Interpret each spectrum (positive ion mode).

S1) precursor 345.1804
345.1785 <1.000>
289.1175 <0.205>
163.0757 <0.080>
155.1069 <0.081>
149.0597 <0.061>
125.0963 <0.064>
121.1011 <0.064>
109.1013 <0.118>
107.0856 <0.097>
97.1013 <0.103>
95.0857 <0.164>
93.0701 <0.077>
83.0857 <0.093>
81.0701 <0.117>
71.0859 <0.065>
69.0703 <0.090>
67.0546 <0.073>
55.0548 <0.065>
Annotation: Neutral losses: C4H8 to 289.1175. Formula candidates: C19H25N2O4+ (score 0.55, explains 100%). If right, neutral C19H24N2O4, [M+H]+. If C19H25N2O4+: peaks explained: 289.1175 C15H17N2O4+, 163.0757 C10H11O2+, 155.1069 C9H15O2+, 149.0597 C9H9O2+, 109.1013 C8H13+, 107.0856 C8H11+, 97.1013 C7H13+, 95.0857 C7H11+, 93.0701 C7H9+, 83.0857 C6H11+, 81.0701 C6H9+, 71.0859 C5H11+, 69.0703 C5H9+, 67.0546 C5H7+, 55.0548 C4H7+. RT 4.1 min.

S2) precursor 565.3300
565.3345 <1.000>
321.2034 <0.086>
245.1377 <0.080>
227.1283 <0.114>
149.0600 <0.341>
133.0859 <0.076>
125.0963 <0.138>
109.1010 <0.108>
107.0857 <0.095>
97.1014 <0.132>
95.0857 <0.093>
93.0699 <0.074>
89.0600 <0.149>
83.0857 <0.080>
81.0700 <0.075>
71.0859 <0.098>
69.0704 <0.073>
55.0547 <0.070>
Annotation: Low-mass fragments fit 109.1010 C8H13+, 107.0857 C8H11+, 97.1014 C7H13+, 95.0857 C7H11+, 93.0699 C7H9+, 89.0600 C4H9O2+, 83.0857 C6H11+, 81.0700 C6H9+, 71.0859 C5H11+, 69.0704 C5H9+, 55.0547 C4H7+. Often a marker: 89.0600 (polyethylene glycol unit); isomers are possible. RT 4.0 min.

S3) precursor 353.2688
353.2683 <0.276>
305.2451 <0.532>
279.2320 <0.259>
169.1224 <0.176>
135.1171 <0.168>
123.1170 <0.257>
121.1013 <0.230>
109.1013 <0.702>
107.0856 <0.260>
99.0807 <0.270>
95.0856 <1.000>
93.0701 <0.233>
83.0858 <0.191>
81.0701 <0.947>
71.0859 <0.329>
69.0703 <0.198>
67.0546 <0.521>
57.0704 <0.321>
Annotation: Likely formula C21H36O4 ([M+H]+, ion C21H37O4+). RT 4.1 min.
Peak formulas, by exact mass: 353.2683 C21H37O4+ precursor; 279.2320 C18H31O2+ (C3H6O2 lost); 169.1224 C10H17O2+ (C11H20O2 lost); 135.1171 C10H15+; 123.1170 C9H15+; 109.1013 C8H13+; 107.0856 C8H11+; 99.0807 C6H11O+; 95.0856 C7H11+; 93.0701 C7H9+; 83.0858 C6H11+; 81.0701 C6H9+; 71.0859 C5H11+; 69.0703 C5H9+; 67.0546 C5H7+; 57.0704 C4H9+

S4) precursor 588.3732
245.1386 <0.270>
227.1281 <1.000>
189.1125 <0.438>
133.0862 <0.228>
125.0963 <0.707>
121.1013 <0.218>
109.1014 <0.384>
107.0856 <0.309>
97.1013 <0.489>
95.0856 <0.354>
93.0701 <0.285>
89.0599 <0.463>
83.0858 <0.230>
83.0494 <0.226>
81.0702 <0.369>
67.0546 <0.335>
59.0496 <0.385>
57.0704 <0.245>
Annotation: Likely formula C30H50O10 ([M+NH4]+, ion C30H54NO10+). A better scan would help confirm this. RT 4.1 min.
Peak formulas, by exact mass: 245.1386 C12H21O5+; 227.1281 C12H19O4+; 189.1125 C9H17O4+; 133.0862 C6H13O3+; 109.1014 C8H13+; 107.0856 C8H11+; 97.1013 C7H13+; 95.0856 C7H11+; 93.0701 C7H9+; 89.0599 C4H9O2+; 83.0858 C6H11+; 83.0494 C5H7O+; 81.0702 C6H9+; 67.0546 C5H7+; 59.0496 C3H7O+; 57.0704 C4H9+

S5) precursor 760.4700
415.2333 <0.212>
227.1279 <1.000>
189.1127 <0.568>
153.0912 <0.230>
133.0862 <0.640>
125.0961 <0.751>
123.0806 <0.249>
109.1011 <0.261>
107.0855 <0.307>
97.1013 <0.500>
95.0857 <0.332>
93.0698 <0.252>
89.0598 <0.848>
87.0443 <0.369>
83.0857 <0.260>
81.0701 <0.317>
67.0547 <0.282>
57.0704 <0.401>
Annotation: Low-mass fragments fit 109.1011 C8H13+, 107.0855 C8H11+, 97.1013 C7H13+, 95.0857 C7H11+, 93.0698 C7H9+, 89.0598 C4H9O2+, 87.0443 C4H7O2+, 83.0857 C6H11+, 81.0701 C6H9+, 67.0547 C5H7+, 57.0704 C4H9+. Often a marker: 89.0598 (polyethylene glycol unit); isomers are possible. RT 4.1 min.

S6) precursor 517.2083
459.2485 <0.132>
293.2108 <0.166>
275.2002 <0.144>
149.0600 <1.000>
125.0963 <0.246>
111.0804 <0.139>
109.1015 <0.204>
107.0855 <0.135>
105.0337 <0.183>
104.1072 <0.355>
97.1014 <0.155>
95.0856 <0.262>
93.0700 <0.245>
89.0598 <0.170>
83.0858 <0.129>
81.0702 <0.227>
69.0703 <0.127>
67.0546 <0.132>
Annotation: Best ion formula, uncertain: C27H33O10+. RT 4.0 min.
Peak formulas, by exact mass: 275.2002 C18H27O2+; 149.0600 C9H9O2+; 111.0804 C7H11O+; 109.1015 C8H13+; 107.0855 C8H11+; 105.0337 C7H5O+; 97.1014 C7H13+; 95.0856 C7H11+; 93.0700 C7H9+; 89.0598 C4H9O2+; 83.0858 C6H11+; 81.0702 C6H9+; 69.0703 C5H9+; 67.0546 C5H7+
Structure candidates for C27H32O10 [M+H]+, most likely first: O=C(CCCC(=O)OCCOCCOC(=O)c1ccccc1)OCCOCCOC(=O)c1ccccc1 (in silico): 0.11; not listed: 0.89

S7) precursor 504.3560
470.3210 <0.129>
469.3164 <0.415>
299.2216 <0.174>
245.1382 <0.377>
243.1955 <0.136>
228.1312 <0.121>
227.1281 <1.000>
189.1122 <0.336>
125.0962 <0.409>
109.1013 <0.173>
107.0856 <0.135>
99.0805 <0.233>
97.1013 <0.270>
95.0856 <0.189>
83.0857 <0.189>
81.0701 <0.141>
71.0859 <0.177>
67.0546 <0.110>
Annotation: Best ion formula, uncertain: C26H50NO8+. A better scan would help confirm this. RT 4.1 min.
Peak formulas, by exact mass: 469.3164 C26H45O7+ (H2O + NH3 lost); 299.2216 C17H31O4+; 245.1382 C12H21O5+; 243.1955 C14H27O3+; 227.1281 C12H19O4+; 189.1122 C9H17O4+; 109.1013 C8H13+; 107.0856 C8H11+; 99.0805 C6H11O+; 97.1013 C7H13+; 95.0856 C7H11+; 83.0857 C6H11+; 81.0701 C6H9+; 71.0859 C5H11+; 67.0546 C5H7+

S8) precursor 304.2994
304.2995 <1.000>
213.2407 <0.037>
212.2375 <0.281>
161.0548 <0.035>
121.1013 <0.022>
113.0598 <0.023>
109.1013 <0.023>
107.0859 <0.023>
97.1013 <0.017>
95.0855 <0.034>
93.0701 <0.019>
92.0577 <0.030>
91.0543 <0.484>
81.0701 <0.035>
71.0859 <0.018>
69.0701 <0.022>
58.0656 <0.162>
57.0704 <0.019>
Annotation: Tentatively Benzododecinium, CCCCCCCCCCCC[N+](C)(C)Cc1ccccc1 or a related isomer (C21H38N, [M]+). Likely class: Benzene and substituted derivatives. RT 4.0 min.
Peak formulas, by exact mass: 304.2995 C21H38N+ precursor; 212.2375 C14H30N+ (C7H8 lost); 109.1013 C8H13+ (C13H25N lost); 107.0859 C8H11+ (C13H27N lost); 95.0855 C7H11+; 91.0543 C7H7+; 81.0701 C6H9+; 69.0701 C5H9+; 58.0656 C3H8N+
Structure candidates for C21H38N [M]+, most likely first: Benzododecinium, CCCCCCCCCCCC[N+](C)(C)Cc1ccccc1: 0.51; not listed: 0.49

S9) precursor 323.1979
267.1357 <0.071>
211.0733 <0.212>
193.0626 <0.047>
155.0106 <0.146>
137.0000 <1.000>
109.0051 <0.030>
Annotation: [M+H]+ of C15H31O5P, probably butyl 3-dibutoxyphosphorylpropanoate, CCCCOC(=O)CCP(=O)(OCCCC)OCCCC. Likely class: Organic phosphonic acids and derivatives. RT 4.1 min.
Peak formulas, by exact mass: 267.1357 C11H24O5P+ (C4H8 lost); 211.0733 C7H16O5P+ (C8H16 lost); 193.0626 C7H14O4P+ (C8H18O lost); 155.0106 C3H8O5P+ (C12H24 lost); 137.0000 C3H6O4P+ (C12H26O lost)
Structure candidates for C15H31O5P [M+H]+, most likely first: butyl 3-dibutoxyphosphorylpropanoate, CCCCOC(=O)CCP(=O)(OCCCC)OCCCC: 0.73; not listed: 0.27

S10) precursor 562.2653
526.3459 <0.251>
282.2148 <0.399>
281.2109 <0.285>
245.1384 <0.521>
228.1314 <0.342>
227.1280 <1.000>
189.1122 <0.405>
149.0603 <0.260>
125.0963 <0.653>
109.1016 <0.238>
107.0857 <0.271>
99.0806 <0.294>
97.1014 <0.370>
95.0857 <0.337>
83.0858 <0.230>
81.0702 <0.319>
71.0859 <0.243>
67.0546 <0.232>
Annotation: Low-mass fragments fit 109.1016 C8H13+, 107.0857 C8H11+, 97.1014 C7H13+, 95.0857 C7H11+, 83.0858 C6H11+, 81.0702 C6H9+, 71.0859 C5H11+, 67.0546 C5H7+. RT 4.0 min.

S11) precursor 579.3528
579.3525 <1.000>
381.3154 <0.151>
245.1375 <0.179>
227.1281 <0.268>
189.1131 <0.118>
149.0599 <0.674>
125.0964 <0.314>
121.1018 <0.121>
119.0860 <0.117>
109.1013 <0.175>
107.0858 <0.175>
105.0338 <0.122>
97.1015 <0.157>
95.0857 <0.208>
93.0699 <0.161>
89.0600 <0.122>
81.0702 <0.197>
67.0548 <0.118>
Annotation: Low-mass fragments fit 119.0860 C9H11+, 109.1013 C8H13+, 107.0858 C8H11+, 97.1015 C7H13+, 95.0857 C7H11+, 93.0699 C7H9+, 89.0600 C4H9O2+, 81.0702 C6H9+, 67.0548 C5H7+. Often a marker: 89.0600 (polyethylene glycol unit); isomers are possible. Formula candidates: C32H51O9+ (score 0.33, explains 100%). RT 4.0 min.

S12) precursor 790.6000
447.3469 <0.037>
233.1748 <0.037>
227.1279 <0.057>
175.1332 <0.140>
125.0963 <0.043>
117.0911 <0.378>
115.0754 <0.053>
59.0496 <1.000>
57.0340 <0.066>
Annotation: Low-mass fragments fit 59.0496 C3H7O+, 57.0340 C3H5O+. RT 4.1 min.

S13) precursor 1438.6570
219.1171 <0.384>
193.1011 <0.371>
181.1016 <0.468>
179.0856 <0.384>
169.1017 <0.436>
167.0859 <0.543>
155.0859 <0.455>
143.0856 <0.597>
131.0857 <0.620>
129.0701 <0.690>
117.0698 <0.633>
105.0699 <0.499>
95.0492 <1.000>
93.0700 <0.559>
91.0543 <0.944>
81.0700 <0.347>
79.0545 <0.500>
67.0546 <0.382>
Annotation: Low-mass fragments fit 169.1017 C13H13+, 155.0859 C12H11+, 143.0856 C11H11+, 131.0857 C10H11+, 129.0701 C10H9+, 117.0698 C9H9+, 105.0699 C8H9+, 93.0700 C7H9+, 91.0543 C7H7+, 81.0700 C6H9+, 79.0545 C6H7+, 67.0546 C5H7+. Often a marker: 91.0543 (benzyl or tropylium); isomers are possible. RT 4.0 min.

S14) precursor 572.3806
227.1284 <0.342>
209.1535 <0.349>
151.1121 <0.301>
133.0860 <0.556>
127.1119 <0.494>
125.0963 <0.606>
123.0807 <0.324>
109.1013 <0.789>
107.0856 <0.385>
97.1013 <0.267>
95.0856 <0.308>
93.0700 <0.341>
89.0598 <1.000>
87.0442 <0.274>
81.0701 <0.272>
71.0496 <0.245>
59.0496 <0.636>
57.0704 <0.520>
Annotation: Best ion formula, uncertain: C30H54NO9+. This ion alone may not settle the call. RT 4.0 min.
Peak formulas, by exact mass: 227.1284 C12H19O4+; 209.1535 C13H21O2+; 151.1121 C10H15O+; 133.0860 C6H13O3+; 127.1119 C8H15O+; 109.1013 C8H13+; 107.0856 C8H11+; 97.1013 C7H13+; 95.0856 C7H11+; 93.0700 C7H9+; 89.0598 C4H9O2+; 87.0442 C4H7O2+; 81.0701 C6H9+; 71.0496 C4H7O+; 59.0496 C3H7O+; 57.0704 C4H9+

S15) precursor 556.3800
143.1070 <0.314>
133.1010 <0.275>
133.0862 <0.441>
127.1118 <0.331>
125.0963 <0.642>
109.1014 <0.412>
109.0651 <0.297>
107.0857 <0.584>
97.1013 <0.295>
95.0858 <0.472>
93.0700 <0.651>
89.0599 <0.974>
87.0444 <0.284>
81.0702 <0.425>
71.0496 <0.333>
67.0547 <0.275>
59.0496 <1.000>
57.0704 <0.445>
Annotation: Best ion formula, uncertain: C30H54NO8+. This ion alone may not settle the call. RT 4.1 min.
Peak formulas, by exact mass: 143.1070 C8H15O2+; 133.1010 C10H13+; 127.1118 C8H15O+; 109.1014 C8H13+; 109.0651 C7H9O+; 107.0857 C8H11+; 97.1013 C7H13+; 95.0858 C7H11+; 93.0700 C7H9+; 87.0444 C4H7O2+; 81.0702 C6H9+; 71.0496 C4H7O+; 67.0547 C5H7+; 59.0496 C3H7O+; 57.0704 C4H9+

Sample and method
Species: Homo sapiens
Instrument: Q Exactive
This injection: extract: ethanol-water (9:1); time: day 2; material: arm skin swab; method: C18 reverse phase, positive ESI, Q Exactive
